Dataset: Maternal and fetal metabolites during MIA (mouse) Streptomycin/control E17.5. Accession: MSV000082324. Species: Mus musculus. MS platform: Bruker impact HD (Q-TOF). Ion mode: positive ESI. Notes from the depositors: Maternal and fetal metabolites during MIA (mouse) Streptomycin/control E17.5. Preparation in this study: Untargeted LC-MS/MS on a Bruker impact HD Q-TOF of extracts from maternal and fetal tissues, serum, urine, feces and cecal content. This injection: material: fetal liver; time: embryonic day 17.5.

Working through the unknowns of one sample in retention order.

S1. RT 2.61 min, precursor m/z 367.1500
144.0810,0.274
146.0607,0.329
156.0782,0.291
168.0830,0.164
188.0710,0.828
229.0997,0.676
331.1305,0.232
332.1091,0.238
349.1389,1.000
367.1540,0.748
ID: Mass differences fit H2O to 349.1389, 2 H2O to 331.1305. Low-mass fragments fit 144.0810 C10H10N+.

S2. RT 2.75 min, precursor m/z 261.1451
84.0454,0.109 (C4H6NO+)
86.0962,0.359 (C5H12N+)
114.0610,0.054
132.1017,0.576 (C6H14NO2+)
133.1042,0.069
188.0793,0.036
194.0961,0.037
244.1174,0.113 (C11H18NO5+ (NH3 lost))
245.0690,0.039
261.1442,1.000 (C11H21N2O5+ (precursor))
ID: [M+H]+ of C11H20N2O5; probably gamma-Glutamylleucine, CC(C)CC(NC(=O)CCC(N)C(=O)O)C(=O)O or a near isomer. Class: Carboxylic acids and derivatives. Confidence 0.72.
Structure candidates for C11H20N2O5 [M+H]+, most likely first: gamma-Glutamylleucine, CC(C)CC(NC(=O)CCC(N)C(=O)O)C(=O)O: 45%; gamma-Glu-Ile, CCC(C)C(NC(=O)CCC(N)C(=O)O)C(=O)O: 17%; 2-[[(4S)-4-amino-4-carboxybutanoyl]amino]hexanoic acid, CCCCC(NC(=O)CCC(N)C(=O)O)C(=O)O: 4%; not listed: 34%

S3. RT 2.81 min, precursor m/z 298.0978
119.0356,0.045 (C5H3N4+)
136.0097,0.042
136.0622,1.000 (C5H6N5+)
136.1004,0.030
137.0643,0.169
163.0396,0.044
175.0482,0.041
211.0532,0.032
252.0904,0.032
298.0940,0.240 (C11H16N5O3S+ (precursor))
ID: Tentatively 5'-methylthioadenosine, CSCC1OC(n2cnc3c(N)ncnc32)C(O)C1O or a related isomer (C11H15N5O3S, [M+H]+). Confidence 0.61.
Structure candidates for C11H15N5O3S [M+H]+, most likely first: 5'-methylthioadenosine, CSCC1OC(n2cnc3c(N)ncnc32)C(O)C1O: 35%; not listed: 65%

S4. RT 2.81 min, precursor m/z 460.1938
136.0575,0.037
180.0876,0.153
194.1024,0.139 (C7H16NO5+)
231.1369,0.051
280.0562,0.038
299.0677,0.034
302.1745,0.033
313.1405,1.000
314.1472,0.114 (C12H20N5O5+)
460.1947,0.272 (C20H26N7O6+ (precursor))
ID: [M+H]+ of C20H25N7O6, probably 5-methyltetrahydrofolic acid, CN1c2c(nc(N)[nH]c2=O)NCC1CNc1ccc(C(=O)NC(CCC(=O)O)C(=O)O)cc1. Class: Pteridines and derivatives. Confidence 0.89.
Structure candidates for C20H25N7O6 [M+H]+, most likely first: 5-methyltetrahydrofolic acid, CN1c2c(nc(N)[nH]c2=O)NCC1CNc1ccc(C(=O)NC(CCC(=O)O)C(=O)O)cc1: 89%; not listed: 11%

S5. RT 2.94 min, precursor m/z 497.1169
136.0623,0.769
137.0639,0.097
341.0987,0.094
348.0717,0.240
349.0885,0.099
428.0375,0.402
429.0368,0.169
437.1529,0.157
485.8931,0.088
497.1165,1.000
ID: Ion formula probably C18H22N6O9P+. This scan alone may not settle the call.

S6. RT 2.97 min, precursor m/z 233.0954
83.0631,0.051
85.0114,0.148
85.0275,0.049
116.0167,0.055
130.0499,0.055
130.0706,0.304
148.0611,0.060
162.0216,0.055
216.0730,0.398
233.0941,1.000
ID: Low-mass fragments fit 130.0499 C5H8NO3+.

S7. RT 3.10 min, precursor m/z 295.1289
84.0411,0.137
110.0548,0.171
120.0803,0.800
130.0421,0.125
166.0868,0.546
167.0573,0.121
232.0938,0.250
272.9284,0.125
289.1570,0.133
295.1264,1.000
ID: Mass differences fit C5H7NO3 to 166.0868. Low-mass fragments fit 120.0803 C8H10N+. Possible markers: 120.0803 (phenylalanine immonium).

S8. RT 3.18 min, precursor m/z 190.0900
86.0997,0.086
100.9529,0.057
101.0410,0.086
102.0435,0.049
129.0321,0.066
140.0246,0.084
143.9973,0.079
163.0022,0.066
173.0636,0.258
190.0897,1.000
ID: Ion formula probably C8H16NO2S+.

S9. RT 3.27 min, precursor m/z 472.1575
178.0713,1.000 (C6H12NO5+)
179.0544,0.121
179.0826,0.156 (C9H11N2O2+)
273.0482,0.150 (C8H9N4O7+)
286.1778,0.144
402.8923,0.112
455.6963,0.134
457.9037,0.121
465.2526,0.125
469.2290,0.121
ID: Ion formula probably C20H22N7O7+. Class: Carboxylic acids and derivatives. Confidence 0.68.
Structure candidates for C20H21N7O7 [M+H]+, most likely first: 10-Formyldihydrofolate, Nc1nc2c(c(=O)[nH]1)N=C(CN(C=O)c1ccc(C(=O)NC(CCC(=O)O)C(=O)O)cc1)CN2: 46%; Nc1nc2c(c(=O)[nH]1)N1C(=O)N(c3ccc(C(=O)NC(CCC(=O)O)C(=O)O)cc3)CC1CN2: 3%; not listed: 51%

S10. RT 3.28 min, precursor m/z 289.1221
85.0640,0.122 (C5H9O+)
112.1106,0.136
158.0918,0.108
158.1178,1.000 (C8H16NO2+)
161.0687,0.108
188.0509,0.230
200.1093,0.108
243.1198,0.181
283.0665,0.118
289.1262,0.366
ID: Ion formula probably C12H21N2O4S+. Confidence 0.53.
Structure candidates for C12H20N2O4S [M+H]+, most likely first: CCC1CCN(S(=O)(=O)C(C#N)CC)C(C(=O)O)C1: 10%; not listed: 90%

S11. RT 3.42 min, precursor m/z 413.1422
86.0961,0.084 (C5H12N+)
136.0604,0.899 (C4H10NO4+)
137.0687,0.084
155.0847,0.094
161.1004,0.088
162.0417,0.214 (C6H4N5O+)
281.1003,1.000 (C10H13N6O4+)
282.0992,0.212
324.6808,0.086
413.1395,0.101 (C15H21N6O8+ (precursor))
ID: [M+H]+ of C15H20N6O8; best candidate, uncertain: N6-Threonylcarbamoyladenosine, CC(O)C(NC(=O)Nc1ncnc2c1ncn2C1OC(CO)C(O)C1O)C(=O)O. Class: Purine nucleosides. Confidence 0.51.
Structure candidates for C15H20N6O8 [M+H]+, most likely first: N6-Threonylcarbamoyladenosine, CC(O)C(NC(=O)Nc1ncnc2c1ncn2C1OC(CO)C(O)C1O)C(=O)O: 51%; CC(O)C(NC(=O)Nc1ncnc2c1ncn2C1(CO)OCC(O)C1O)C(=O)O: 8%; CC(O)C(NC(=O)Nc1ncnc2c1ncn2C1(O)COC(CO)C1O)C(=O)O: 5%; not listed: 36%

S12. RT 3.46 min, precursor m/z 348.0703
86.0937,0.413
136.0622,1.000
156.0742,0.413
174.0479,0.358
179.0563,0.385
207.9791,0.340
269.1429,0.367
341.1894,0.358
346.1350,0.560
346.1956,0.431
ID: Low-mass fragments fit 136.0622 C5H6N5+. Possible markers: 136.0622 (protonated adenine).

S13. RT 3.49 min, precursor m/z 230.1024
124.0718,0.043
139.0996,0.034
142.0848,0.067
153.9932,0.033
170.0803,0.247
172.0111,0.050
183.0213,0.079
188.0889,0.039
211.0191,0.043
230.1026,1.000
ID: Ion formula probably C10H16NO5+. The call may need more than this one scan.

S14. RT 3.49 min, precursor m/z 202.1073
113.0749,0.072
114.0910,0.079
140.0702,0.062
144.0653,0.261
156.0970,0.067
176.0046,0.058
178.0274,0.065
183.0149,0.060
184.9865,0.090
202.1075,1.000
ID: The ion is C9H16NO4+.

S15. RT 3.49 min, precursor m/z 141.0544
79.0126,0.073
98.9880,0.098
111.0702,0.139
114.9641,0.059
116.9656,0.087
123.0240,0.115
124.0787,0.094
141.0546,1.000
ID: Ion formula probably C7H9O3+. This scan alone may not settle the call.

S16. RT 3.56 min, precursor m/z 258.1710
85.0289,0.521 (C4H5O2+)
92.9653,0.069
119.0152,0.054
157.0630,0.052
186.9923,0.048
187.1688,0.058 (C11H23O2+ (C2HNO2 lost))
199.0930,0.149
203.0010,0.095
234.8223,0.050
258.1694,1.000 (C13H24NO4+ (precursor))
ID: Ion formula probably C13H24NO4+. Confidence 0.69.

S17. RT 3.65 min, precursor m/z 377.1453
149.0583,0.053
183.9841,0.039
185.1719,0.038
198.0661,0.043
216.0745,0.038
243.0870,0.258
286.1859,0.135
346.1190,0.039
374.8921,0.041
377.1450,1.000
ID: [M+H]+ of C17H20N4O6; best candidate, uncertain: Riboflavin, Cc1cc2nc3c(=O)[nH]c(=O)nc-3n(CC(O)C(O)C(O)CO)c2cc1C.

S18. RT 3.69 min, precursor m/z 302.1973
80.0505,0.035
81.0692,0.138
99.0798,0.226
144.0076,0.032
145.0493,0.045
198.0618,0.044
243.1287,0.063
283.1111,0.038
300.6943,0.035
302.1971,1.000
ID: Ion formula probably C15H28NO5+. This scan alone may not settle the call.

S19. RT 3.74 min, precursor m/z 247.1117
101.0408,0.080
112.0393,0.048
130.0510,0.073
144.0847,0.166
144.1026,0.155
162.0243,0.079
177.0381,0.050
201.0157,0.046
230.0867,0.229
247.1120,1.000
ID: The ion is C10H19N2O3S+. This scan alone may not settle the call.

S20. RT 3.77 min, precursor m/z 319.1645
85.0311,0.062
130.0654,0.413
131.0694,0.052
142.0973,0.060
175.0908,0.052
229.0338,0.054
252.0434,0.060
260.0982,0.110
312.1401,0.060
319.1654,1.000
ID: Ion formula probably C17H23N2O4+. This scan alone may not settle the call.

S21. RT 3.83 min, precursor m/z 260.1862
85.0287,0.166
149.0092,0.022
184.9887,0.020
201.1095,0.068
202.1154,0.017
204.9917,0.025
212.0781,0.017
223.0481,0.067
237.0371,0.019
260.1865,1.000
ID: The ion is C13H26NO4+.

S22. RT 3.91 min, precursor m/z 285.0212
92.0488,0.111 (C6H6N+)
108.0459,0.137
130.0262,0.034
148.9880,0.023
156.0124,1.000 (C6H6NO2S+)
156.0674,0.020
157.0058,0.041 (C7H6ClO2+)
187.0752,0.022
285.0221,0.742 (C10H10ClN4O2S+ (precursor))
ID: [M+H]+ of C10H9ClN4O2S; best candidate, uncertain: Sulfaclozine, Nc1ccc(S(=O)(=O)Nc2cncc(Cl)n2)cc1. Class: Benzene and substituted derivatives. This scan alone may not settle the call. Confidence 0.54.
Structure candidates for C10H9ClN4O2S [M+H]+, most likely first: Sulfaclozine, Nc1ccc(S(=O)(=O)Nc2cncc(Cl)n2)cc1: 54%; Sulfachloropyridazine, Nc1ccc(S(=O)(=O)Nc2ccc(Cl)nn2)cc1: 29%; sulfachlorpyrazine, Nc1ccc(S(=O)(=O)Nc2cnc(Cl)cn2)cc1: 3%; not listed: 14%

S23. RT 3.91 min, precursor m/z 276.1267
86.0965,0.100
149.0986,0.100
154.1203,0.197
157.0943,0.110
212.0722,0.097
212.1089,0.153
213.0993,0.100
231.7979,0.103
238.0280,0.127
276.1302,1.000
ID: Low-mass fragments fit 86.0965 C5H12N+. Possible markers: 86.0965 (leucine or isoleucine immonium).

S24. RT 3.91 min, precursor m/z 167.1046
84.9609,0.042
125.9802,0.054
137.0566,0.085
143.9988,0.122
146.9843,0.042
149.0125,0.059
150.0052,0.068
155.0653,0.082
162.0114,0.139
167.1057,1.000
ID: Ion formula probably C8H16NaO2+. Another ion of the same compound would help confirm this.

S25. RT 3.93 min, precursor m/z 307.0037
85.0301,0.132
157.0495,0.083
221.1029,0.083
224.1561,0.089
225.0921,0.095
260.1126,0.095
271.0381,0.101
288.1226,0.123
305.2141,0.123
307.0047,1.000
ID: Ion formula probably C10H9ClN4NaO2S+. Another ion of the same compound would help confirm this.

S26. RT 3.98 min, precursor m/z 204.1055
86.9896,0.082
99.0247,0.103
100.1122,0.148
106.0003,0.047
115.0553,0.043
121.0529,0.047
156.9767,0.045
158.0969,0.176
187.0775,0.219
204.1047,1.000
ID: The ion is C9H18NO2S+. This scan alone may not settle the call.

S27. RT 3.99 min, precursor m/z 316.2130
105.0364,0.134
132.0196,0.107
132.1085,0.137
149.0595,1.000 (C9H9O2+)
158.0580,0.101
184.1062,0.110
227.9386,0.110
257.1288,0.098
300.1818,0.128 (C15H26NO5+ (CH4 lost))
316.2108,0.655 (C16H30NO5+ (precursor))
ID: Ion C16H30NO5+, likely [M+H]+ of C16H29NO5; structure open. This scan alone may not settle the call. Confidence 0.72.
Structure candidates for C16H29NO5 [M+H]+, most likely first: COC(=O)CCC(=O)OCCN1C(C)(C)CC(O)CC1(C)C: 10%; CCCCCCCCCC(=O)NC(CCC(=O)OC)C(=O)O (in silico): 3%; not listed: 87%

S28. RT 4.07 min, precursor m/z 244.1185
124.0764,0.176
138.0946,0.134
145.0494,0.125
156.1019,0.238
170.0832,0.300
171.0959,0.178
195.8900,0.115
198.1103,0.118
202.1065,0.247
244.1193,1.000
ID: Ion formula probably C11H18NO5+.

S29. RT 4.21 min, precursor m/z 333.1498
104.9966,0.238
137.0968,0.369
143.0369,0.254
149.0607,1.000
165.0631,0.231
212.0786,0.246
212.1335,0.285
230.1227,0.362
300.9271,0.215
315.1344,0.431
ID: Low-mass fragments fit 137.0968 C9H13O+.

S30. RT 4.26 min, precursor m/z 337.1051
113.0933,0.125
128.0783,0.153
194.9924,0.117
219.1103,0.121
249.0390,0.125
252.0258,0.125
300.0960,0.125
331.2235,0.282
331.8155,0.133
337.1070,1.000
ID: Ion formula probably C18H18NaO5+. This scan alone may not settle the call. Some main peaks are unassigned, so the spectrum may be mixed.

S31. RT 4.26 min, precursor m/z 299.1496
135.0806,1.000 (C9H11O+)
147.0031,0.105
147.0613,0.171
163.0419,0.133
165.0767,0.297 (C6H13O5+)
174.1028,0.119
201.9640,0.115
228.9793,0.112
231.1041,0.112
260.9475,0.101
ID: Ion C15H23O6+, likely [M+H]+ of C15H22O6; structure open. This scan alone may not settle the call. Confidence 0.87.

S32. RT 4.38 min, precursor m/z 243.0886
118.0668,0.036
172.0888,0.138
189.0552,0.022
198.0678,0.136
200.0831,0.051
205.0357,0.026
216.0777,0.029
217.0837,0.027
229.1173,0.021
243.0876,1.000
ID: Ion formula probably C12H11N4O2+.

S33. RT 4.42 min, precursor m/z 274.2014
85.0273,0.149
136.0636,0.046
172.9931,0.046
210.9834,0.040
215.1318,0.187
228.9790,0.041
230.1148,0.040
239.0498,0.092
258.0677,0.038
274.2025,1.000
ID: Ion formula probably C14H28NO4+. This scan alone may not settle the call.

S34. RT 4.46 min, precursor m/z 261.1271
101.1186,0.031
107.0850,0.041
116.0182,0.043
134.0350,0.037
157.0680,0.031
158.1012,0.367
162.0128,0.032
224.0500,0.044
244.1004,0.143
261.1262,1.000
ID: Ion formula probably C11H21N2O3S+. This scan alone may not settle the call.
